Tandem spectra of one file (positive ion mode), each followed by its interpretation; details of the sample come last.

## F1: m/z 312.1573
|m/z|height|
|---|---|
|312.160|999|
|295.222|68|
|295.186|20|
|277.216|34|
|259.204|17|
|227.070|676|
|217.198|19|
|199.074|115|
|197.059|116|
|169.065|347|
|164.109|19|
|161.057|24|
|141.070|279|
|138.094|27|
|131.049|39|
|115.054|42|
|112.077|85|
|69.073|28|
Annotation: [M+H]+ of C19H21NO3, probably Piperettine, O=C(C=CC=CC=Cc1ccc2c(c1)OCO2)N1CCCCC1. (p = 0.71). tR 0.8 min.
Ranked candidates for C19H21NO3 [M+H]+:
Piperettine, O=C(C=CC=CC=Cc1ccc2c(c1)OCO2)N1CCCCC1 71%
not listed 29%

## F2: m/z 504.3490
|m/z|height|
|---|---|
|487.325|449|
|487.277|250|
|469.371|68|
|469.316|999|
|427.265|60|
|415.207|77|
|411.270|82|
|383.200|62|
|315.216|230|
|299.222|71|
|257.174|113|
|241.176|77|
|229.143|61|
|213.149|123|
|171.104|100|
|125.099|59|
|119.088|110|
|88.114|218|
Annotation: Candidate ion formulas, none certain: C26H50NO8+, score 0.29. Precursor loses NH3 to 487.325. tR 0.8 min.

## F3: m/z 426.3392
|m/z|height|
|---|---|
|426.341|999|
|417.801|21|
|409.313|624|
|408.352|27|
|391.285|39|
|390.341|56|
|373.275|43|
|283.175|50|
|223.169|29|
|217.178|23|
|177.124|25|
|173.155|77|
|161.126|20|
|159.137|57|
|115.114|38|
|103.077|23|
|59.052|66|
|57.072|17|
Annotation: Candidate ion formulas, none certain: C25H48NO2S+, score 0.18. Precursor loses NH3 to 409.313. Low-mass fragments fit 173.155 C10H21O2+. tR 0.8 min.

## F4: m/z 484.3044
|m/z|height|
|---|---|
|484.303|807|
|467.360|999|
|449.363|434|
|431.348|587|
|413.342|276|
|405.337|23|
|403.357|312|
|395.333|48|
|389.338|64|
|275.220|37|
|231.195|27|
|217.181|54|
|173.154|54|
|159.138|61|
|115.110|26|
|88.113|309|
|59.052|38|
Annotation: Low-mass fragments fit 173.154 C10H21O2+, 159.138 C9H19O2+. tR 0.9 min.

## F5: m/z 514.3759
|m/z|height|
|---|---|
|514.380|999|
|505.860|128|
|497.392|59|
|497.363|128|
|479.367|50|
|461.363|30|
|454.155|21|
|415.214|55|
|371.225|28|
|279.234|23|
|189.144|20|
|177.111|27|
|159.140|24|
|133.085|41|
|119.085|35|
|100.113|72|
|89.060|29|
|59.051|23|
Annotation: Low-mass fragments fit 119.085 C9H11+, 100.113 C6H14N+, 89.060 C4H9O2+. Possible markers: 89.060 (polyethylene glycol unit). tR 0.9 min.

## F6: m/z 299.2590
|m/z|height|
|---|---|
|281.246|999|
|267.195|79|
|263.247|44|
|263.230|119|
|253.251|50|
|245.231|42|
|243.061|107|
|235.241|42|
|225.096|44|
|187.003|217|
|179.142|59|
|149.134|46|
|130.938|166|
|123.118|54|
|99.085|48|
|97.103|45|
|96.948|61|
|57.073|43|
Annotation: Ion formula probably C18H35O3+. A better scan would help confirm this. tR 0.9 min.

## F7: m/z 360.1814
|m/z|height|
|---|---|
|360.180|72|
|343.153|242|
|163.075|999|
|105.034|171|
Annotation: Tentatively Di(propylene glycol) dibenzoate, CC(COCC(C)OC(=O)c1ccccc1)OC(=O)c1ccccc1 or a related isomer (C20H22O5, [M+NH4]+). (p = 0.58). tR 0.9 min.
Ranked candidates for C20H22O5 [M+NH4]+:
Di(propylene glycol) dibenzoate, CC(COCC(C)OC(=O)c1ccccc1)OC(=O)c1ccccc1 40%
3-(3-benzoyloxypropoxy)propyl benzoate, O=C(OCCCOCCCOC(=O)c1ccccc1)c1ccccc1 8%
2-(2-benzoyloxypropoxy)propyl benzoate, CC(COC(=O)c1ccccc1)OCC(C)OC(=O)c1ccccc1 4%
2-(1-benzoyloxypropan-2-yloxy)propyl benzoate, CC(COC(=O)c1ccccc1)OC(C)COC(=O)c1ccccc1 3%
not listed 45%

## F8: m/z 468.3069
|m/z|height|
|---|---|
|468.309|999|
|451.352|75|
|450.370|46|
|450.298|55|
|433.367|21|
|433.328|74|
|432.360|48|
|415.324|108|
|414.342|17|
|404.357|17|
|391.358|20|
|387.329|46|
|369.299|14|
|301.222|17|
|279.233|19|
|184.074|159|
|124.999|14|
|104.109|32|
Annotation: The ion is C22H47NO7P+. tR 1.1 min.

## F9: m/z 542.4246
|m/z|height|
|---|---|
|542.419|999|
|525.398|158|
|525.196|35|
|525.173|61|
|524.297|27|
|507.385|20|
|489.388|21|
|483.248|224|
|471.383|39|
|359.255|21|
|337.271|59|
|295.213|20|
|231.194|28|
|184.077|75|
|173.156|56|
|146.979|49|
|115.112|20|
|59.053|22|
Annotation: Precursor loses NH3 to 525.398. tR 1.1 min.

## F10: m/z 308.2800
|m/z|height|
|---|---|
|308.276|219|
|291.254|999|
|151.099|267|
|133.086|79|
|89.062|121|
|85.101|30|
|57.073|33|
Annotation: Ion formula probably C16H38NO4+. (p = 0.69). tR 1.2 min.
Ranked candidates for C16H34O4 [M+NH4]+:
2-[2-(2-decoxyethoxy)ethoxy]ethanol, CCCCCCCCCCOCCOCCOCCO 20%
2-[2-[2-(3-methylnonoxy)ethoxy]ethoxy]ethanol, CCCCCCC(C)CCOCCOCCOCCO 4%
2-[2-[2-(8-methylnonoxy)ethoxy]ethoxy]ethanol, CC(C)CCCCCCCOCCOCCOCCO 4%
2-[2-[2-(2-methylnonoxy)ethoxy]ethoxy]ethanol, CCCCCCCC(C)COCCOCCOCCO 3%
not listed 69%

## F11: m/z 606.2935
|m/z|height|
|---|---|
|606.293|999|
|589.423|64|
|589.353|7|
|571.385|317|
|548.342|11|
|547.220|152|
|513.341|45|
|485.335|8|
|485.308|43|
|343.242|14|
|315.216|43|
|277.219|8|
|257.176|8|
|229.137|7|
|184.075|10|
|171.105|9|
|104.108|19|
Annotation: Ion formula probably C30H50KNO7P+. This ion alone may not settle the call. tR 1.3 min.

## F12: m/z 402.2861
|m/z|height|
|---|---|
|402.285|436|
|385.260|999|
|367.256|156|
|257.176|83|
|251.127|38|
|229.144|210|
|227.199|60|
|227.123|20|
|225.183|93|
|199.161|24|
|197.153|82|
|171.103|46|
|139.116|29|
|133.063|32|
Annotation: Precursor loses NH3 to 385.260. tR 1.3 min.

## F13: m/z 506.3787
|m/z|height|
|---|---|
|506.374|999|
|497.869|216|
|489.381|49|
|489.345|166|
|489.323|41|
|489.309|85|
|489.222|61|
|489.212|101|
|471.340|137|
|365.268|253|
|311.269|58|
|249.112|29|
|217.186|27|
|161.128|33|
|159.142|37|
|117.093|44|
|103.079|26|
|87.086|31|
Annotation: Unassigned. tR 1.3 min.

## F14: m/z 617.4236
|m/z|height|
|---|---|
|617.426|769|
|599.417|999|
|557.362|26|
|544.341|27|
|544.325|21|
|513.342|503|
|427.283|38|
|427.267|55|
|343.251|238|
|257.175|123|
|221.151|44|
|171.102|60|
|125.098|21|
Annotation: Ion formula probably C33H61O10+. This ion alone may not settle the call. (p = 0.72). tR 1.3 min.

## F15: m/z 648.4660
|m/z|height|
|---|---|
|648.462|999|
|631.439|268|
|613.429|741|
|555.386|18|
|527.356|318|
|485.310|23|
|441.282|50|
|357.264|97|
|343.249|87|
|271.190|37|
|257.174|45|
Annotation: Precursor loses NH3 to 631.439, H2O + NH3 to 613.429. tR 1.4 min.

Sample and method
Sample origin: Homo sapiens
Clinical group: diabetic
Neuropathy: absent
Method: reversed-phase LC-MS positive mode QTOF
Material: plasma
Dataset: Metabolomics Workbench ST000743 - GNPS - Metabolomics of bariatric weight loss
